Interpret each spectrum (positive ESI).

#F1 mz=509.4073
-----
peak 450.3746 / 6
peak 350.1807 / 6
peak 270.2784 / 13
peak 159.0794 / 3
peak 147.1001 / 11 C7H15O3+
peak 133.0873 / 4
peak 97.0982 / 4
peak 89.0610 / 72
peak 87.0496 / 2
peak 86.0260 / 2
peak 85.0922 / 12
peak 73.0623 / 4
peak 71.0838 / 38 C5H11+
peak 69.0700 / 5 C5H9+
peak 57.0704 / 100 C4H9+
-----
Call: Ion formula probably C27H57O8+. Another ion of the same compound would help confirm this. Estimated probability 0.62. tR 27.7 min.

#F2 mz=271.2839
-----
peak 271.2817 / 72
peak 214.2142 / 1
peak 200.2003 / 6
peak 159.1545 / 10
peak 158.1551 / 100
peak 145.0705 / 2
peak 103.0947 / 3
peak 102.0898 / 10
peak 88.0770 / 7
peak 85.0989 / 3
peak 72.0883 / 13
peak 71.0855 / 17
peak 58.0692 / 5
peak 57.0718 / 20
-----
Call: Ion formula probably C17H36NO+. What was isolated is the M+1 isotope of that ion. Estimated probability 0.66. tR 27.7 min.

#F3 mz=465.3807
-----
peak 363.3116 / 6 C20H43O5+ loss of C5H10O2
peak 134.0159 / 6
peak 133.0857 / 57
peak 103.0938 / 6
peak 103.0720 / 11
peak 92.9021 / 6
peak 89.0608 / 69
peak 87.0356 / 26
peak 81.0705 / 11 C6H9+
peak 71.0823 / 23
peak 69.0690 / 25 C5H9+
peak 59.0474 / 31 C3H7O+
peak 57.0714 / 100 C4H9+
-----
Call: Likely formula C25H52O7 ([M+H]+, ion C25H53O7+). Estimated probability 0.82. tR 27.7 min.
Structure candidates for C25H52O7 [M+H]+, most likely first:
- 34% CCCCCCCCCCCCCOCCOCCOCCOCCOCCOCCO
- 3% CCCCCCCCCCCCOCC(C)OCCOCCOCCOCCOCCO (in silico)
- 3% CCCCCCCCCCCCOCCCOCCOCCOCCOCCOCCO (in silico)
- 60% not listed

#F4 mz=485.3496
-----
peak 165.1211 / 5
peak 151.1101 / 23 C10H15O+
peak 147.1156 / 13 C11H15+
peak 133.0983 / 25
peak 127.1144 / 12
peak 123.1179 / 21 C9H15+
peak 121.1006 / 14 C9H13+
peak 109.1014 / 100 C8H13+
peak 95.0856 / 9 C7H11+
peak 81.0666 / 21
peak 81.0328 / 34 C5H5O+
peak 71.0849 / 23 C5H11+
peak 57.0695 / 14 C4H9+
-----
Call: Ion formula probably C27H49O7+. Estimated probability 0.63. tR 27.8 min.

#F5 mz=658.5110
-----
peak 133.0059 / 3
peak 117.0893 / 38 C6H13O2+
peak 103.0740 / 20 C5H11O2+
peak 101.0538 / 7
peak 99.1072 / 3
peak 89.0636 / 100
peak 87.0436 / 6 C4H7O2+
peak 85.0976 / 14
peak 73.0684 / 23
peak 73.0348 / 9
peak 71.0850 / 89 C5H11+
peak 71.0470 / 16
peak 57.0688 / 31 C4H9+
-----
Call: The ion is C33H72NO11+. Class: Organooxygen compounds. This scan alone may not settle the call. Estimated probability 0.93. tR 27.8 min.

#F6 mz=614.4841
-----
peak 133.0836 / 19
peak 127.0687 / 12
peak 117.0904 / 13 C6H13O2+
peak 99.0778 / 13
peak 89.0594 / 100 C4H9O2+
peak 87.0423 / 15 C4H7O2+
peak 85.1027 / 87 C6H13+
peak 73.0597 / 7
peak 71.0868 / 68 C5H11+
peak 59.0483 / 29 C3H7O+
peak 57.0711 / 77 C4H9+
peak 57.0322 / 6 C3H5O+
-----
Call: [M+NH4]+ of C31H64O10; a weak lead is CCCCCCCCCCOCC(C)OCC(C)OCC(C)OCCOCCOCCOCCOCCOCCO or something close to it. Class: Organooxygen compounds. Estimated probability 0.57. tR 27.8 min.
Structure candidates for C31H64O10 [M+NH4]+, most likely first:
- 57% CCCCCCCCCCOCC(C)OCC(C)OCC(C)OCCOCCOCCOCCOCCOCCO
- 6% CCCCCCCCCCCCCOCCOCCOCCOCCOCCOCCOCCOCCOCCO
- 37% not listed

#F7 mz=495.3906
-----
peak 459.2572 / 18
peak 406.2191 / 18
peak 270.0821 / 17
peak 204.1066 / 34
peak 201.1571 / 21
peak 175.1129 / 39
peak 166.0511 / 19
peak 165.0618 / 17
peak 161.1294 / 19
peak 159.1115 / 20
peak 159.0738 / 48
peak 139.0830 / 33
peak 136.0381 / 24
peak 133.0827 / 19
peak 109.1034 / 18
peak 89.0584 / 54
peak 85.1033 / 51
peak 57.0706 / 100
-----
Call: The ion is C26H55O8+. This scan alone may not settle the call. Some main peaks are unassigned, so the spectrum may be mixed. tR 27.8 min.

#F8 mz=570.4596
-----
peak 259.1242 / 4
peak 185.1909 / 5 C12H25O+
peak 177.1099 / 31 C8H17O4+
peak 151.1051 / 4
peak 135.0962 / 8
peak 133.0862 / 37 C6H13O3+
peak 117.0910 / 4 C6H13O2+
peak 99.1169 / 13 C7H15+
peak 97.0990 / 6
peak 89.0592 / 100 C4H9O2+
peak 87.0492 / 18
peak 85.1016 / 46 C6H13+
peak 83.0839 / 18 C6H11+
peak 73.0647 / 13 C4H9O+
peak 73.0271 / 9 C3H5O2+
peak 71.0852 / 85 C5H11+
peak 69.0733 / 23
peak 57.0697 / 62 C4H9+
-----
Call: [M+NH4]+ of C29H60O9; a weak lead is CCCCCCCCCCCCCOCCOCCOCCOCCOCCOCCOCCOCCO or something close to it. Class: Organooxygen compounds. Estimated probability 0.52. tR 27.9 min.
Structure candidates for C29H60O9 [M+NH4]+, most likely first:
- 52% CCCCCCCCCCCCCOCCOCCOCCOCCOCCOCCOCCOCCO
- 5% CC(C)CCCCCCCCCCOCCOCCOCCOCCOCCOCCOCCOCCO
- 4% CCCCCCCCCCCC(C)OCCOCCOCCOCCOCCOCCOCCOCCO
- 39% not listed

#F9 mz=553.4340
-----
peak 191.0644 / 37
peak 177.1112 / 29 C8H17O4+
peak 141.1654 / 35 C10H21+
peak 133.0886 / 44
peak 129.0923 / 20 C7H13O2+
peak 99.1123 / 38
peak 89.0580 / 76 C4H9O2+
peak 87.0861 / 44
peak 87.0417 / 18
peak 85.0996 / 52 C6H13+
peak 85.0607 / 23
peak 83.0851 / 74 C6H11+
peak 73.0653 / 77 C4H9O+
peak 71.0845 / 100 C5H11+
peak 59.0463 / 44
peak 57.0704 / 25 C4H9+
peak 57.0334 / 35 C3H5O+
peak 55.0554 / 34 C4H7+
-----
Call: Ion formula probably C29H61O9+. Another ion of the same compound would help confirm this. Estimated probability 0.74. tR 27.9 min.

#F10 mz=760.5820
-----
peak 651.7828 / 8
peak 378.1169 / 5
peak 331.1349 / 11
peak 244.2354 / 17
peak 133.0913 / 11
peak 117.0907 / 54 C6H13O2+
peak 99.1155 / 25 C7H15+
peak 89.0596 / 100 C4H9O2+
peak 87.0798 / 13 C5H11O+
peak 87.0408 / 38
peak 86.0945 / 25
peak 85.0997 / 66 C6H13+
peak 73.0614 / 18
peak 73.0316 / 22
peak 71.0863 / 95 C5H11+
peak 69.0687 / 16 C5H9+
peak 59.0494 / 51 C3H7O+
peak 57.0699 / 61 C4H9+
-----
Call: Ion formula probably C38H82NO13+. Estimated probability 0.78. tR 27.9 min.

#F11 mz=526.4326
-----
peak 177.1125 / 10
peak 141.1661 / 18
peak 135.1180 / 11 C10H15+
peak 129.0895 / 6 C7H13O2+
peak 111.1136 / 6
peak 99.1132 / 6
peak 89.0608 / 100
peak 87.0431 / 16 C4H7O2+
peak 85.1017 / 89 C6H13+
peak 73.0646 / 23 C4H9O+
peak 71.0857 / 39 C5H11+
peak 59.0513 / 24
peak 57.0702 / 93 C4H9+
peak 57.0334 / 12 C3H5O+
peak 56.9646 / 2
-----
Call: Likely formula C27H56O8 ([M+NH4]+, ion C27H60NO8+). Class: Organooxygen compounds. Estimated probability 0.89. tR 27.9 min.
Structure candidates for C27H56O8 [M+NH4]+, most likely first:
- 18% CCCCCCCCCCOCC(C)OCC(C)OCC(C)OCCOCCOCCOCCO (in silico)
- 82% not listed

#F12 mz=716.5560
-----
peak 553.3337 / 7
peak 380.2544 / 3
peak 133.0950 / 16
peak 117.8348 / 2
peak 117.0899 / 35 C6H13O2+
peak 113.0596 / 11 C6H9O2+
peak 97.1001 / 16 C7H13+
peak 89.0607 / 47 C4H9O2+
peak 87.0808 / 4
peak 87.0422 / 14 C4H7O2+
peak 85.1025 / 30 C6H13+
peak 83.0840 / 34 C6H11+
peak 73.0631 / 34 C4H9O+
peak 71.0856 / 90 C5H11+
peak 69.0795 / 3
peak 59.0496 / 32 C3H7O+
peak 57.0709 / 100 C4H9+
peak 55.0553 / 5 C4H7+
-----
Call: Likely formula C36H74O12 ([M+NH4]+, ion C36H78NO12+). Estimated probability 0.73. tR 27.9 min.
Structure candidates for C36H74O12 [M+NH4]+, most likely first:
- 15% CCCCCCCCOCC(C)OCC(C)OCC(C)OCC(C)OCC(C)OCC(C)OCCOCCOCCOCCOCCO (in silico)
- 85% not listed

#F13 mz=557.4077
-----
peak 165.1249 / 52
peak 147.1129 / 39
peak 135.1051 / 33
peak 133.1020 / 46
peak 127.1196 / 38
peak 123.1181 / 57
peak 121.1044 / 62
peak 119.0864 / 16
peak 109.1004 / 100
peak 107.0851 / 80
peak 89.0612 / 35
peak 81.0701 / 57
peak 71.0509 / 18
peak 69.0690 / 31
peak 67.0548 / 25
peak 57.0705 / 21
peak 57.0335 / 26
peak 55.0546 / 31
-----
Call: Low-mass fragments fit 123.1181 C9H15+, 89.0612 C4H9O2+, 69.0690 C5H9+, 67.0548 C5H7+, 57.0705 C4H9+, 57.0335 C3H5O+, 55.0546 C4H7+. Commonly read as 89.0612 (polyethylene glycol unit), though other structures fit. Formula: undetermined. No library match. tR 28.0 min.

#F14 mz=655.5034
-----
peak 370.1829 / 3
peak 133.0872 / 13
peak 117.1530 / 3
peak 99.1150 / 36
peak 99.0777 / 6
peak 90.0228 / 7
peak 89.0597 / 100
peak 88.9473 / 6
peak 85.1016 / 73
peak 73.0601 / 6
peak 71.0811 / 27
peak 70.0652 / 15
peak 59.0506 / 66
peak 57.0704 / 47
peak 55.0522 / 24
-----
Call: Low-mass fragments fit 99.1150 C7H15+, 89.0597 C4H9O2+, 85.1016 C6H13+, 70.0652 C4H8N+, 59.0506 C3H7O+, 57.0704 C4H9+, 55.0522 C4H7+. Commonly read as 89.0597 (polyethylene glycol unit), though other structures fit. Formula: undetermined. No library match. tR 28.0 min.

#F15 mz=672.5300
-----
peak 318.3109 / 9
peak 185.2123 / 9
peak 149.1309 / 8 C11H17+
peak 133.0594 / 9
peak 129.0858 / 10
peak 117.0944 / 33
peak 94.9529 / 8
peak 89.0613 / 100 C4H9O2+
peak 87.0412 / 5
peak 85.1019 / 23 C6H13+
peak 71.0860 / 66 C5H11+
peak 69.0706 / 12 C5H9+
peak 57.0697 / 98 C4H9+
peak 57.0365 / 3
-----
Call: Likely formula C34H70O11 ([M+NH4]+, ion C34H74NO11+). Estimated probability 0.78. tR 28.0 min.
Structure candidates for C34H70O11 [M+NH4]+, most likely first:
- 46% CCCCCCCCCCCCCCOCCOCCOCCOCCOCCOCCOCCOCCOCCOCCO
- 9% CCCCCCCCCCCCOCCOCCOCCOCCOCCOCCOCCOCCOCCOCCOCC
- 45% not listed

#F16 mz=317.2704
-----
peak 299.2559 / 34 C18H35O3+ loss of H2O
peak 243.2295 / 21 C15H31O2+ loss of C3H6O2
peak 123.1153 / 88 C9H15+ loss of C9H22O4
peak 109.1014 / 50 C8H13+
peak 103.0714 / 4
peak 101.0598 / 13 C5H9O2+
peak 97.1044 / 42
peak 95.0844 / 87 C7H11+
peak 85.1044 / 15
peak 83.0880 / 23
peak 81.0724 / 65
peak 71.0853 / 62 C5H11+
peak 69.0677 / 14
peak 67.0864 / 3
peak 67.0557 / 41 C5H7+
peak 59.0497 / 38 C3H7O+
peak 57.0698 / 100 C4H9+
-----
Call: Likely formula C18H36O4 ([M+H]+, ion C18H37O4+). This scan alone may not settle the call. Estimated probability 0.90. tR 28.0 min.

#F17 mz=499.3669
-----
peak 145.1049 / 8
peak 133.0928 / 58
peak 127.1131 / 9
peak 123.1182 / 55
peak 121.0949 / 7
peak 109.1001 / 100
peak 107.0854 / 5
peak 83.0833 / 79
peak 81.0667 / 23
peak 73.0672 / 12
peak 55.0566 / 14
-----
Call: Low-mass fragments fit 127.1131 C8H15O+, 123.1182 C9H15+. Formula: undetermined. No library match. tR 28.1 min.

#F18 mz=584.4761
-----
peak 510.0379 / 1
peak 328.1270 / 5
peak 242.2455 / 5 C15H32NO+
peak 177.1091 / 2
peak 131.1120 / 7
peak 99.1188 / 12
peak 89.0607 / 100 C4H9O2+
peak 87.0444 / 8 C4H7O2+
peak 85.1012 / 45 C6H13+
peak 84.0905 / 15
peak 73.0653 / 21 C4H9O+
peak 73.0274 / 3
peak 71.0840 / 26 C5H11+
peak 69.0706 / 9 C5H9+
peak 59.0487 / 31 C3H7O+
peak 57.0701 / 100 C4H9+
peak 55.0563 / 4
-----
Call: Likely formula C30H62O9 ([M+NH4]+, ion C30H66NO9+). Class: Organooxygen compounds. Estimated probability 0.96. tR 28.2 min.
Structure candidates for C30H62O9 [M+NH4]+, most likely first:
- 21% CCCCCCCCCCCCCCOCCOCCOCCOCCOCCOCCOCCOCCO
- 6% CCCCCCCCCCCCOCCOCCOCCOCCOCCOCCOCCOCCOCC
- 73% not listed

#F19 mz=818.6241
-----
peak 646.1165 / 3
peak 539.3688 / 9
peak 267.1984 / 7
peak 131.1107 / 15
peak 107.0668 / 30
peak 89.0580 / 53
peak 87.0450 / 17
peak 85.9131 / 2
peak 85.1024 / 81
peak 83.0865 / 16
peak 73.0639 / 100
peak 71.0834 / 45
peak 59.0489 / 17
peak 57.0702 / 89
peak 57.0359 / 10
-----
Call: Low-mass fragments fit 89.0580 C4H9O2+, 87.0450 C4H7O2+, 85.1024 C6H13+, 83.0865 C6H11+, 59.0489 C3H7O+, 57.0702 C4H9+. Commonly read as 89.0580 (polyethylene glycol unit), though other structures fit. Formula: undetermined. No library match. tR 28.2 min.

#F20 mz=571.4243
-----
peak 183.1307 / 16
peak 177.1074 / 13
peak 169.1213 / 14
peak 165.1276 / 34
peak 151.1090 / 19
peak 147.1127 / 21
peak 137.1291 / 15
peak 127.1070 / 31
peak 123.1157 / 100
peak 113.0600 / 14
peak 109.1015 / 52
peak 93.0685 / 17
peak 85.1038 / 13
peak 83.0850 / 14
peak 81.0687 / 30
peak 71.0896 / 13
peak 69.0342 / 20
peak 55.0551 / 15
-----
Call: Low-mass fragments fit 109.1015 C8H13+, 83.0850 C6H11+, 55.0551 C4H7+. Formula: undetermined. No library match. tR 28.2 min.

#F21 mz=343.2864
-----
peak 233.2247 / 25 C17H29+ loss of C3H10O4
peak 177.1681 / 5
peak 163.1402 / 9
peak 149.1255 / 15
peak 135.1134 / 23
peak 111.0066 / 5
peak 109.1029 / 39
peak 107.0877 / 21
peak 97.1014 / 38 C7H13+
peak 97.0638 / 19 C6H9O+
peak 95.0877 / 53
peak 81.0689 / 77 C6H9+
peak 72.0771 / 37
peak 71.0827 / 10
peak 69.0701 / 100 C5H9+
peak 67.0523 / 10 C5H7+
peak 57.0687 / 48 C4H9+
peak 55.0545 / 42 C4H7+
-----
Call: A weak lead: MG 17:1, C20H38O4, [M+H]+. Estimated probability 0.53. tR 28.2 min.

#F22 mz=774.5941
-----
peak 499.3299 / 5
peak 449.2845 / 6
peak 431.2644 / 14
peak 229.1565 / 11 C16H21O+
peak 207.0723 / 13
peak 184.0728 / 17
peak 181.0949 / 7
peak 177.1140 / 7
peak 165.0625 / 7
peak 158.0639 / 6
peak 117.0894 / 7 C6H13O2+
peak 89.0600 / 100 C4H9O2+
peak 85.0993 / 30 C6H13+
peak 83.0843 / 16 C6H11+
peak 71.0866 / 35 C5H11+
peak 59.0492 / 12 C3H7O+
peak 57.0706 / 97 C4H9+
peak 55.0571 / 15
-----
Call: Ion formula probably C39H84NO13+. This scan alone may not settle the call. Estimated probability 0.64. tR 28.3 min.
Structure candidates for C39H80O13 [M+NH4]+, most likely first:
- 11% CCCCCCCCCCOCC(C)OCC(C)OCC(C)OCC(C)OCC(C)OCCOCCOCCOCCOCCOCCOCCO (in silico)
- 89% not listed

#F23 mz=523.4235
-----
peak 450.0326 / 5
peak 342.2357 / 2
peak 243.2561 / 4
peak 143.0973 / 3
peak 119.0848 / 8 C9H11+
peak 99.1225 / 4
peak 89.0570 / 31
peak 87.0769 / 5
peak 85.1000 / 83 C6H13+
peak 73.0620 / 13
peak 71.0854 / 100 C5H11+
peak 69.0694 / 7 C5H9+
peak 59.0490 / 44 C3H7O+
peak 57.0704 / 55 C4H9+
peak 57.0304 / 3
peak 55.0584 / 9
-----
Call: Ion formula probably C28H59O8+. Estimated probability 0.73. tR 28.3 min.

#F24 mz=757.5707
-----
peak 431.6842 / 4
peak 186.0197 / 9
peak 135.0945 / 12
peak 133.0888 / 8
peak 131.0871 / 8 C10H11+
peak 117.0916 / 9 C6H13O2+
peak 113.0576 / 33 C6H9O2+
peak 89.1225 / 7
peak 89.0582 / 53 C4H9O2+
peak 85.1004 / 7 C6H13+
peak 83.0853 / 23 C6H11+
peak 73.0635 / 24 C4H9O+
peak 71.0859 / 86 C5H11+
peak 70.0717 / 19
peak 69.0656 / 9
peak 59.0493 / 54 C3H7O+
peak 58.0414 / 24
peak 57.0687 / 100 C4H9+
-----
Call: Ion formula probably C39H81O13+. Estimated probability 0.53. tR 28.3 min.
Structure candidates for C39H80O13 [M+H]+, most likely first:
- 30% CCCCCCCCCCCCCCCOCCOCCOCCOCCOCCOCCOCCOCCOCCOCCOCCOCCO
- 70% not listed

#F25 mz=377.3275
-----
peak 368.4549 / 7
peak 360.3002 / 12
peak 223.2812 / 4
peak 214.1372 / 33
peak 194.1147 / 17
peak 145.1007 / 11 C11H13+
peak 104.0875 / 7
peak 89.0562 / 28
peak 85.9618 / 3
peak 85.9286 / 3
peak 85.0970 / 43
peak 85.0632 / 29 C5H9O+
peak 59.0464 / 20
peak 57.0705 / 100 C4H9+
peak 57.0285 / 3
-----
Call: [M+H]+ of C21H44O5; a weak lead is 2-[2-[2-(2-tridecoxyethoxy)ethoxy]ethoxy]ethanol, CCCCCCCCCCCCCOCCOCCOCCOCCO or something close to it. Estimated probability 0.60. tR 28.3 min.
Structure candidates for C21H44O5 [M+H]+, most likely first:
- 60% 2-[2-[2-(2-tridecoxyethoxy)ethoxy]ethoxy]ethanol, CCCCCCCCCCCCCOCCOCCOCCOCCO
- 40% not listed

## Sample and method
Organism: Nocardia sp.
Acquired on: 6530A Q-TOF LC/MS
Strain: CC227C
Latitude and longitude as deposited: 26.59 N, 102.03 W
Title: Mexican Actinobacterial Isolates
Tags: Streptomyces, Nocardia, Natural products
